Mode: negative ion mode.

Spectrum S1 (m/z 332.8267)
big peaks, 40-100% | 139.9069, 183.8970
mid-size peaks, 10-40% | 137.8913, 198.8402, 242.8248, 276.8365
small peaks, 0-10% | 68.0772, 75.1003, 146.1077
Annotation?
Reads as inorganic or metal-containing ion. Eluted at 503 s. Collision energy 21.5.

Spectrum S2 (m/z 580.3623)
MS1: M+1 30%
big peaks, 40-100% | 493.3302 [C25H50O7P- loss of C3H5NO2]
mid-size peaks, 10-40% | 152.9949 [C3H6O5P-], 580.3617 [C28H55NO9P- precursor]
small peaks, 0-10% | 70.9870
What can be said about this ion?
Likely the lipid PS O-22:0 (C28H56NO9P, [M-H]-). Eluted at 499 s. Collision energy 21.5.

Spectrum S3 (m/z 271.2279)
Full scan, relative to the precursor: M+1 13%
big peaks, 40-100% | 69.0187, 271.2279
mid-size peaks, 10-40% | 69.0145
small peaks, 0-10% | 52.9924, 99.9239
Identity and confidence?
Tentative composition C16H31O3-. Eluted at 499 s. Collision energy 21.5.

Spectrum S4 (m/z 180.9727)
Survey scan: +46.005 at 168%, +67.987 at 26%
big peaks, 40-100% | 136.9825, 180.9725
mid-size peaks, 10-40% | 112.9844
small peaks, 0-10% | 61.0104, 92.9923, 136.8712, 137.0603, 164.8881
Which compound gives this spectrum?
Reads as inorganic or metal-containing ion. Eluted at 504 s. Collision energy 21.5.

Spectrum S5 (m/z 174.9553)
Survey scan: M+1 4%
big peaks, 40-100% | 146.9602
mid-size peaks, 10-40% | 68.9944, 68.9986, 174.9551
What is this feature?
Reads as inorganic or metal-containing ion. Eluted at 502 s. Collision energy 21.5.

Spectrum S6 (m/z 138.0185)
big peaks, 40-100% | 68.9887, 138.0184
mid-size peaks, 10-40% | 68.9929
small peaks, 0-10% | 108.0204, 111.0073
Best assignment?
Reads as inorganic or metal-containing ion. A better scan would help confirm this. Eluted at 497 s. Collision energy 21.5.

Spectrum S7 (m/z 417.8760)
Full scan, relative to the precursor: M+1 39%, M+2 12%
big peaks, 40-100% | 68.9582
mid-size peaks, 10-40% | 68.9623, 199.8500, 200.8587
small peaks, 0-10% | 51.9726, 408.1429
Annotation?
Reads as inorganic or metal-containing ion. Eluted at 500 s. Collision energy 21.5.

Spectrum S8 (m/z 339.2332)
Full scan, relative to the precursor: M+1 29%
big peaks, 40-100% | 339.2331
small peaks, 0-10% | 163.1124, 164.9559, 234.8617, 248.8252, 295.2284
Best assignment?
Likely formula C23H32O2 ([M-H]-, ion C23H31O2-). Eluted at 504 s. Collision energy 21.5.

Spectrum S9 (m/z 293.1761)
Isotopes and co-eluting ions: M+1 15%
big peaks, 40-100% | 69.0849, 221.1544 [C14H21O2- loss of C3H4O2], 236.1050 [C13H16O4-•], 293.1764 [C17H25O4- precursor]
small peaks, 0-10% | 71.0122, 200.8592, 220.1462, 221.1340 [C17H17- loss of H8O4], 260.8795
Annotation?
Likely formula C17H26O4 ([M-H]-, ion C17H25O4-). A better scan would help confirm this. Eluted at 502 s. Collision energy 21.5.

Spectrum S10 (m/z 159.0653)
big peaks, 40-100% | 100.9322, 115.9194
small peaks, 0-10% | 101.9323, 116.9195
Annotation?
Reads as inorganic or metal-containing ion. The spectrum may be mixed. Eluted at 497 s. Collision energy 21.5.

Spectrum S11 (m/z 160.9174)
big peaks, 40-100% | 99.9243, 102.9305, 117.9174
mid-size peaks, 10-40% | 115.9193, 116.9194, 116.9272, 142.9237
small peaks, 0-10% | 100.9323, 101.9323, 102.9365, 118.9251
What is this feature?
Reads as inorganic or metal-containing ion. The spectrum may be mixed. Eluted at 498 s. Collision energy 21.5.

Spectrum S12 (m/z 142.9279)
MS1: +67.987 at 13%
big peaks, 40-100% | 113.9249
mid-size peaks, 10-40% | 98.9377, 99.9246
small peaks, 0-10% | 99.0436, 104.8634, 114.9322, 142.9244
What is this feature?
Reads as inorganic or metal-containing ion. Eluted at 499 s. Collision energy 21.5.

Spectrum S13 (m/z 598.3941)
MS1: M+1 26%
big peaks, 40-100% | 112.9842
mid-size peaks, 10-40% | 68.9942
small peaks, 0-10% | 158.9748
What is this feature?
Tentative composition C30H57NNaO9-. Another ion of the same compound would help confirm this. Eluted at 502 s. Collision energy 21.5.

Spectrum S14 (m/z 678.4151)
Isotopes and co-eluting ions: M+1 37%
big peaks, 40-100% | 247.1701 [C16H23O2-], 251.2014 [C16H27O2-]
mid-size peaks, 10-40% | 203.1799 [C15H23-], 448.2476 [C21H39NO7P-], 678.4175 [C37H61NO8P- precursor]
Annotation?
Likely the lipid PE 32:6 (C37H62NO8P, [M-H]-). Eluted at 501 s. Collision energy 21.5.

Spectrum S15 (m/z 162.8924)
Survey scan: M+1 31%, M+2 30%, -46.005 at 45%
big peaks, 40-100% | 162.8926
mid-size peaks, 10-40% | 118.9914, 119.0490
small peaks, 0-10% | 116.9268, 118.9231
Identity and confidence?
Reads as inorganic or metal-containing ion. A better scan would help confirm this. Eluted at 499 s. Collision energy 21.5.

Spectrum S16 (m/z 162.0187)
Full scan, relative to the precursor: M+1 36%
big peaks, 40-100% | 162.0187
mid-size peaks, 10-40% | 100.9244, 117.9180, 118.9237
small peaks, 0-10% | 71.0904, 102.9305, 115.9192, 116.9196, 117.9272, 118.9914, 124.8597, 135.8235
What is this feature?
Reads as inorganic or metal-containing ion. Eluted at 504 s. Collision energy 21.5.

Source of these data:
Source: Solanum lycopersicum
Acquired on: Thermo Q Exactive Plus Orbitrap
Sample: extract: isopropanol/chloroform/methanol lipid extraction; treatment: hypoxia (48 h waterlogging); method: C30 reversed phase, negative mode; strain: Moneymaker; material: roots; chromatography: Reversed phase; Thermo Accucore C30 (150 x 2.1mm,2.6um)
Project: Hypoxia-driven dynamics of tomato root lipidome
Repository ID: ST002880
